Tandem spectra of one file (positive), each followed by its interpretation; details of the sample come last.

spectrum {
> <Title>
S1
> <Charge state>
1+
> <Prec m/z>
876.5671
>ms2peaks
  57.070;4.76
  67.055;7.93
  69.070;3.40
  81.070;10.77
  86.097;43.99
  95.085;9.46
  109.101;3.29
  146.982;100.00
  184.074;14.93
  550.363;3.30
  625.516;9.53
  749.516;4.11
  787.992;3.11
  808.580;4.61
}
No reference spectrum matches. No confident formula. Retention 7.9 min.

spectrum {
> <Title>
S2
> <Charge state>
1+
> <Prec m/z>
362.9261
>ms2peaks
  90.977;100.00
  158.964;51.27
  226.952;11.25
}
Probably not a sample metabolite as such: salt cluster ion, C5H5O10Na6+. Retention 7.9 min.

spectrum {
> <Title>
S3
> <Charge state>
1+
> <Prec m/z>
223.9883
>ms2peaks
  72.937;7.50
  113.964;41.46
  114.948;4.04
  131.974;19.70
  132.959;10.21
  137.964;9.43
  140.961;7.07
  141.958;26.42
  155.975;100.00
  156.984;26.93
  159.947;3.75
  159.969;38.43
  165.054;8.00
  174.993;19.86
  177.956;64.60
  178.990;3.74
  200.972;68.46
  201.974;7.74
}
Reads as inorganic or metal-containing ion. Retention 8.0 min.

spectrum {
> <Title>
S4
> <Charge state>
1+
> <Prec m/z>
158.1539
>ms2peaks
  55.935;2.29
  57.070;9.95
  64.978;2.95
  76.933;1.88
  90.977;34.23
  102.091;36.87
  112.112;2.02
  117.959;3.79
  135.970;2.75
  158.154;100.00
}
C9H20NO+; most likely C9H19NO as [M+H]+. No structure assigned. Retention 8.0 min.
Peaks:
- 57.070: C4H9+ (C5H11NO lost)
- 102.091: C5H12NO+ (C4H8 lost)
- 112.112: C7H14N+ (C2H6O lost)
- 158.154: C9H20NO+ (precursor)

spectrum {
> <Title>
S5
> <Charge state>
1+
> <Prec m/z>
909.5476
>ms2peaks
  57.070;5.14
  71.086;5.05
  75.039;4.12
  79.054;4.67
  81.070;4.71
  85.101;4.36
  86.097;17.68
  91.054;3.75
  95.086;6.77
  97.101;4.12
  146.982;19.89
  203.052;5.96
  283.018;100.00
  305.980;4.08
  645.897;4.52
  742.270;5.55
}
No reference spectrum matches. No confident formula. Retention 8.0 min.

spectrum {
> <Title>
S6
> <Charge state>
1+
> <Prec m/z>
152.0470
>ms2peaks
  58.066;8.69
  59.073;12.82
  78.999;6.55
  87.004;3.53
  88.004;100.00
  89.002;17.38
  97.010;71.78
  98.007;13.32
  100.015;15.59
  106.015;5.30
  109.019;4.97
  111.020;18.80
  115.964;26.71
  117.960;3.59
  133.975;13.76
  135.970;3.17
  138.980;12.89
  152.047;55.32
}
Ion formula probably C6H11KNO+. This ion alone may not settle the call. Much of the strong signal is not assigned to this ion. Retention 8.0 min.

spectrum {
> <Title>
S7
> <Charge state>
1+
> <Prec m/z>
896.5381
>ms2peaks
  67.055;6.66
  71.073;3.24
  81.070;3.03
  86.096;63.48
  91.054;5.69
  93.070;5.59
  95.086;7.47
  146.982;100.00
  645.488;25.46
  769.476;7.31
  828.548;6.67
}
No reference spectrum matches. No confident formula. Retention 8.0 min.

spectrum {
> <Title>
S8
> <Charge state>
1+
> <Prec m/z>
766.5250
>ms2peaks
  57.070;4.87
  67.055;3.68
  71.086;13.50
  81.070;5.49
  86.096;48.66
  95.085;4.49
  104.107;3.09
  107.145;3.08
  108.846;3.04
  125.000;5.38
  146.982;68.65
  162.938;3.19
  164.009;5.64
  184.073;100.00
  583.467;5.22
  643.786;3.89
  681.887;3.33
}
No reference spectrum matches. No confident formula. Retention 8.0 min.

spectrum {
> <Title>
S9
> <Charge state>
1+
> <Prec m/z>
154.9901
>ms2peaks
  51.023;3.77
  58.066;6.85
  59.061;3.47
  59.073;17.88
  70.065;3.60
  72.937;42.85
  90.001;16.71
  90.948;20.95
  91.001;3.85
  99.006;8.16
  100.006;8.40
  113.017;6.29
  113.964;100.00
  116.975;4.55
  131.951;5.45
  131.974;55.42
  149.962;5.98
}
Reads as inorganic or metal-containing ion. Retention 8.0 min.

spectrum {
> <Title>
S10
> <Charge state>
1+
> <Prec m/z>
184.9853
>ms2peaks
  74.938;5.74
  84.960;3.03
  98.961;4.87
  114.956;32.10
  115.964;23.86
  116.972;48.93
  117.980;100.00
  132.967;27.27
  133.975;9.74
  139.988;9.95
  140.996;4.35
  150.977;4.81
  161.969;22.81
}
Reads as inorganic or metal-containing ion. Retention 8.1 min.

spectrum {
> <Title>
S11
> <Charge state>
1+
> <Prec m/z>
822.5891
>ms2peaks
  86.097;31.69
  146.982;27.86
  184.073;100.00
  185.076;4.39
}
Ion formula probably C47H83NO8P+. Retention 8.1 min.

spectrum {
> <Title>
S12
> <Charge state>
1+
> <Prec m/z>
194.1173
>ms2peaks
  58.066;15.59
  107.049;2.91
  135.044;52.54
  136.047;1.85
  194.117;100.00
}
[M]+ of C11H16NO2; best candidate, uncertain: (4-carboxyphenyl)methyl-trimethylazanium, C[N+](C)(C)Cc1ccc(C(=O)O)cc1. Retention 8.1 min.
Candidates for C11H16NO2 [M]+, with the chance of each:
- 0.58 (4-carboxyphenyl)methyl-trimethylazanium, C[N+](C)(C)Cc1ccc(C(=O)O)cc1
- 0.06 (3-carboxyphenyl)methyl-trimethylazanium, C[N+](C)(C)Cc1cccc(C(=O)O)c1
- 0.36 none of these
Peaks:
- 58.066: C3H8N+ (C8H8O2 lost)
- 107.049: C7H7O+ (C4H9NO lost)
- 135.044: C8H7O2+ (C3H9N lost)
- 194.117: C11H16NO2+ (precursor)

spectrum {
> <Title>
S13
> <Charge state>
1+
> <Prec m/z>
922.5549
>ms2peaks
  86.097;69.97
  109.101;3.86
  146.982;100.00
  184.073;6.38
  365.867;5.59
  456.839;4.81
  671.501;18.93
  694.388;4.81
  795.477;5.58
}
Ion formula probably C51H82NNaO10P+. This ion alone may not settle the call. Retention 8.1 min.
Peaks:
- 86.097: C5H12N+
- 146.982: C2H5NaO4P+
- 694.388: C40H57NO7P+

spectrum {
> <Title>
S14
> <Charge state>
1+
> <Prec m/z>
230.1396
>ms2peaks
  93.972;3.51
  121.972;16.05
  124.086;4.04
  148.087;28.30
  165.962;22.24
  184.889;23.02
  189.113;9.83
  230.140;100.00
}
Ion formula probably C12H16N5+. The call may need more than this one scan. Retention 8.1 min.

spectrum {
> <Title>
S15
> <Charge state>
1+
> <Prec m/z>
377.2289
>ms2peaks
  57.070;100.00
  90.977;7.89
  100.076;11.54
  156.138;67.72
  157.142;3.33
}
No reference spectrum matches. Tentative formulas, best first: C17H33N2O7+ (score 0.15, explains 69%). Retention 8.2 min.
